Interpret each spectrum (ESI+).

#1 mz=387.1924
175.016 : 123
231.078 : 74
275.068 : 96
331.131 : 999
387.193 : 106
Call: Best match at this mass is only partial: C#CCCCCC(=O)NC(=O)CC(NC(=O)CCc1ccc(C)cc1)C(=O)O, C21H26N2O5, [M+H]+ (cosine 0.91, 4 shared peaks). Ranked ion formulas (unconfirmed): C19H32O6P+ (100% of fragment height). Neutral losses: C4H8 to 331.131. Observed at 9.8 min.

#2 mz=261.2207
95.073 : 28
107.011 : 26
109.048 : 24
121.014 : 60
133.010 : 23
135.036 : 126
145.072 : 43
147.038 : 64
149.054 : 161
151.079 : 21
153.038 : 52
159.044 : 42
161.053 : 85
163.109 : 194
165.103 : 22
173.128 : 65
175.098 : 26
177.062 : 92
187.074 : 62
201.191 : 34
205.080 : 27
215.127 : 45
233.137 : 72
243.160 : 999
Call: Best ion formula, uncertain: C18H29O+. This scan alone may not settle the call. Some main peaks are unassigned, so the spectrum may be mixed. Observed at 10.7 min.

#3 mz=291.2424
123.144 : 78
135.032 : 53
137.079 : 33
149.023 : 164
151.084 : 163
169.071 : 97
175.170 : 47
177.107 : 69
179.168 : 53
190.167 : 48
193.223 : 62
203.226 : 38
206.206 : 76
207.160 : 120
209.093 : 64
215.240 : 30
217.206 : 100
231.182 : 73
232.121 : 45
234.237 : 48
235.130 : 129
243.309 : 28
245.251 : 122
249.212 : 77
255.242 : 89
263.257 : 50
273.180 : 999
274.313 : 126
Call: Best ion formula, uncertain: C18H31N2O+. This scan alone may not settle the call. Some main peaks are unassigned, so the spectrum may be mixed. Observed at 10.6 min.

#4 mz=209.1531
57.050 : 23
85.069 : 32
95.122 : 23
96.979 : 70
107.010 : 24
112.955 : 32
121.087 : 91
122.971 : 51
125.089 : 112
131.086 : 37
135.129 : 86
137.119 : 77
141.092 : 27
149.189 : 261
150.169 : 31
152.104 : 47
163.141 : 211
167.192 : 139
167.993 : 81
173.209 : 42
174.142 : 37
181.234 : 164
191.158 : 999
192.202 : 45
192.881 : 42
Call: Composition C13H21O2+; not identified further. This scan alone may not settle the call. Some main peaks are unassigned, so the spectrum may be mixed. Observed at 10.3 min.

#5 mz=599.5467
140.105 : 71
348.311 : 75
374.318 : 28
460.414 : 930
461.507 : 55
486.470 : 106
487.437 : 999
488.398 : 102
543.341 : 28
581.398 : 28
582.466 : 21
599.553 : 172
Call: Likely formula C35H66N8 ([M+H]+, ion C35H67N8+). This scan alone may not settle the call. (p = 0.79). Observed at 10.1 min.
Ranked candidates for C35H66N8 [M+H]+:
CC(C)(C)CC(C)(C)Nc1nc2nc(n1)N(C1CC(C)(C)NC(C)(C)C1)CCCCCCN2C1CC(C)(C)NC(C)(C)C1 (0.20)
Cc1nc(NC2CCCCC2)nc(N(CCCCCCN(C)C2CC(C)(C)NC(C)(C)C2)C2CC(C)(C)NC(C)(C)C2)n1 (0.05)
other (0.75)
Peak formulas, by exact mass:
599.553 = C35H67N8+ precursor
487.437 = C28H53N7+•
460.414 = C26H50N7+

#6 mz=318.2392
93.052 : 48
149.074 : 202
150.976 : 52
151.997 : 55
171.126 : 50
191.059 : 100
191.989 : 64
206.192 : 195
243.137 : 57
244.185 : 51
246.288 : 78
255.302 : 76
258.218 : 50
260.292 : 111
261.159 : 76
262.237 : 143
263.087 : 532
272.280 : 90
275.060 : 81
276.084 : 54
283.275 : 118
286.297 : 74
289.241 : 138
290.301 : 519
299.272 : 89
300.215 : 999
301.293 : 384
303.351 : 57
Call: Composition C18H33NNaO2+; not identified further. This ion alone may not settle the call. Some main peaks are unassigned, so the spectrum may be mixed. Observed at 10.2 min.

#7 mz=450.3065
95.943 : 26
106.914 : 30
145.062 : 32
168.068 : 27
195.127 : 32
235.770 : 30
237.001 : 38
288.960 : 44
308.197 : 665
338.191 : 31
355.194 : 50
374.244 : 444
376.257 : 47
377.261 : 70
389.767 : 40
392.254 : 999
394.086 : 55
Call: No confident match or formula. Observed at 10.0 min.

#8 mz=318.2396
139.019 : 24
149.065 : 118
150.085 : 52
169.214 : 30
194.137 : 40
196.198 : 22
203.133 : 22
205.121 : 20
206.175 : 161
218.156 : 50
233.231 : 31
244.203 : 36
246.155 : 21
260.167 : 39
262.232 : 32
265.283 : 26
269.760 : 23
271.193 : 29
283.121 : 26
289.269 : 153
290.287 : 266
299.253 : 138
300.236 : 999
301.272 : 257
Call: Composition C18H33NNaO2+; not identified further. This ion alone may not settle the call. Some main peaks are unassigned, so the spectrum may be mixed. Observed at 11.1 min.

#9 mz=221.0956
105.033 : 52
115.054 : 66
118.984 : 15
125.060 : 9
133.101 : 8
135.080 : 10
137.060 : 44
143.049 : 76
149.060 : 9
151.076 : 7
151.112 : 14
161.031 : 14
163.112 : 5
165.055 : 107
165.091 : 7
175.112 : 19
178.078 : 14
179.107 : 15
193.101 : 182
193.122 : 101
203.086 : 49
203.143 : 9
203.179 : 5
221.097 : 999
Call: Likely formula C16H12O ([M+H]+, ion C16H13O+). This scan alone may not settle the call. (p = 0.84). Observed at 10.2 min.
Ranked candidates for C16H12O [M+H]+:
2,5-diphenylfuran, c1ccc(-c2ccc(-c3ccccc3)o2)cc1 (0.42)
other (0.58)
Peak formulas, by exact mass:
221.097 = C16H13O+ precursor
203.086 = C16H11+
193.101 = C15H13+
143.049 = C10H7O+
115.054 = C9H7+
105.033 = C7H5O+

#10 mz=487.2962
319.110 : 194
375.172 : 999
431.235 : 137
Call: [M+H]+ of C29H43O4P; best candidate, uncertain: CC(C)(C)c1cc2c(c(C(C)(C)C)c1)OP(=O)(O)Oc1c(cc(C(C)(C)C)cc1C(C)(C)C)C2. Likely class: Organic phosphoric acids and derivatives. (p = 0.54). Observed at 9.8 min.
Ranked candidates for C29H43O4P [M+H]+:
CC(C)(C)c1cc2c(c(C(C)(C)C)c1)OP(=O)(O)Oc1c(cc(C(C)(C)C)cc1C(C)(C)C)C2 (0.54)
CC(C)(C)c1ccc2c(C(C)(C)C)c1Cc1c(C(C)(C)C)ccc(c1C(C)(C)C)OP(=O)(O)O2 (0.04)
COP1(=O)Oc2c(cc(C(C)(C)C)cc2C(C)(C)C)-c2cc(C(C)(C)C)cc(C(C)(C)C)c2O1 (0.04)
CC(C)(C)c1cc2c(c(C(C)(C)C)c1)Cc1c(cc(C(C)(C)C)cc1C(C)(C)C)OP(=O)(O)O2 (0.04)
other (0.34)
Peak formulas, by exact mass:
431.235 = C25H36O4P+
375.172 = C21H28O4P+
319.110 = C17H20O4P+

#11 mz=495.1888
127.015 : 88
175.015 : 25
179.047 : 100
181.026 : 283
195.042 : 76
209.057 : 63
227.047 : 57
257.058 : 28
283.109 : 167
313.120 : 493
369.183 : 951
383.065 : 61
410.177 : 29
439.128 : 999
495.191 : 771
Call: Ranked ion formulas (unconfirmed): C21H37O9P2+ (98% of fragment height). Top candidate: [M+H]+ of C21H36O9P2. Assuming C21H37O9P2+: fragments: 439.128 C17H29O9P2+, 383.065 C13H21O9P2+, 369.183 C19H30O5P+, 313.120 C15H22O5P+, 283.109 C14H20O4P+, 227.047 C10H12O4P+, 209.057 C7H14O5P+, 195.042 C6H12O5P+, 181.026 C5H10O5P+, 179.047 C6H12O4P+, 127.015 C2H8O4P+. Neutral losses: C4H8 to 439.128. Observed at 10.1 min.

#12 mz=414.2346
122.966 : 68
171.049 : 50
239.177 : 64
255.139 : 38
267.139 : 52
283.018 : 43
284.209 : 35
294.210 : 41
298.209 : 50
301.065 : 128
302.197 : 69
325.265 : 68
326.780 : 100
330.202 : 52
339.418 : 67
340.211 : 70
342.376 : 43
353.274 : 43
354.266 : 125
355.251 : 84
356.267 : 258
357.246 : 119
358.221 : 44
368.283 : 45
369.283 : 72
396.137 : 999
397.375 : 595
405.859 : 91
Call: Composition C21H33N3NaO4+; not identified further. This ion alone may not settle the call. Observed at 10.1 min.

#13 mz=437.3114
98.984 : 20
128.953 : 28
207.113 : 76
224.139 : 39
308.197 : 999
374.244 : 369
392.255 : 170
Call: Ranked ion formulas (unconfirmed): C23H41N4O4+ (86% of fragment height). Top candidate: [M+H]+ of C23H40N4O4. Assuming C23H41N4O4+: main product ions: 392.255 C21H34N3O4+, 374.244 C21H32N3O3+, 308.197 C16H26N3O3+, 207.113 C11H15N2O2+. Neutral losses: C2H7N to 392.255. Observed at 10.9 min.

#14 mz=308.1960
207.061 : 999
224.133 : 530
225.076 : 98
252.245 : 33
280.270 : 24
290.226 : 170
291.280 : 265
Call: Composition C16H26N3O3+; not identified further. This scan alone may not settle the call. Some main peaks are unassigned, so the spectrum may be mixed. Observed at 10.7 min.

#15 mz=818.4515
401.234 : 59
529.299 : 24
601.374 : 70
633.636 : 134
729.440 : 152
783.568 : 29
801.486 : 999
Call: Best ion formula, uncertain: C40H68NO16+. This scan alone may not settle the call. Some main peaks are unassigned, so the spectrum may be mixed. Observed at 10.8 min.

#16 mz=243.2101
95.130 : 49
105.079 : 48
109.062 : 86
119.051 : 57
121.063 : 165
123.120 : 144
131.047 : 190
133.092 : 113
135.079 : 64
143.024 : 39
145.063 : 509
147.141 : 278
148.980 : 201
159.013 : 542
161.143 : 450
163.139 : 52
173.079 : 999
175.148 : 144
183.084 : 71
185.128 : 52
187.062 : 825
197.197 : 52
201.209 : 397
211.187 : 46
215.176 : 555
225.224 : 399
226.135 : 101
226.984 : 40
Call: Composition C18H27+; not identified further. This scan alone may not settle the call. Some main peaks are unassigned, so the spectrum may be mixed. Observed at 10.5 min.

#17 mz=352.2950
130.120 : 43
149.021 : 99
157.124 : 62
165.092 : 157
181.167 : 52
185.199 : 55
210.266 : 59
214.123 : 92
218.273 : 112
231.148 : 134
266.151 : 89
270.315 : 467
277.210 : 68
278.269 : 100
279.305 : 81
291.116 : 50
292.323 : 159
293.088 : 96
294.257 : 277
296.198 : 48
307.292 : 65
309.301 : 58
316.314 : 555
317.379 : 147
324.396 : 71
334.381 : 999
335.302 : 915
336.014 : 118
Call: Best ion formula, uncertain: C20H38N3O2+. This scan alone may not settle the call. Some main peaks are unassigned, so the spectrum may be mixed. Observed at 10.8 min.

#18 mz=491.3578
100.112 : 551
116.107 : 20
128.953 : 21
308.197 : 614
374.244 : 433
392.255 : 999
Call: Ranked ion formulas (unconfirmed): C27H47N4O4+ (88% of fragment height). Low-mass fragments fit 100.112 C6H14N+. Observed at 10.9 min.

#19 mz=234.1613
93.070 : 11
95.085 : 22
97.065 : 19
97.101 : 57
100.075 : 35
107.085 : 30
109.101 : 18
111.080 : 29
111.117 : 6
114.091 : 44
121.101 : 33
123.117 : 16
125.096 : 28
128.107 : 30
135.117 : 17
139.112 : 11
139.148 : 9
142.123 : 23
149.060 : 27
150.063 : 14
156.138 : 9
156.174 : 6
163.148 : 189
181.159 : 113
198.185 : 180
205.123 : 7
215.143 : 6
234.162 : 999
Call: Best ion formula, uncertain: C12H25ClNO+. (p = 0.79). Observed at 10.2 min.
Peak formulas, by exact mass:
234.162 = C12H25ClNO+ precursor
198.185 = C12H24NO+
156.138 = C9H18NO+
142.123 = C8H16NO+
139.148 = C10H19+
128.107 = C7H14NO+
125.096 = C8H13O+
123.117 = C9H15+
121.101 = C9H13+
114.091 = C6H12NO+
111.080 = C7H11O+
109.101 = C8H13+
107.085 = C8H11+
100.075 = C5H10NO+
97.101 = C7H13+
97.065 = C6H9O+
95.085 = C7H11+
93.070 = C7H9+

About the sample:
Species: Homo sapiens
Mass spectrometer: LTQ Orbitrap Velos
Method: lipidomics, positive mode
Treatment: MERS-CoV delta4b mutant infection
Material: Calu-3 2B4 cells
Time: 12 hours
Data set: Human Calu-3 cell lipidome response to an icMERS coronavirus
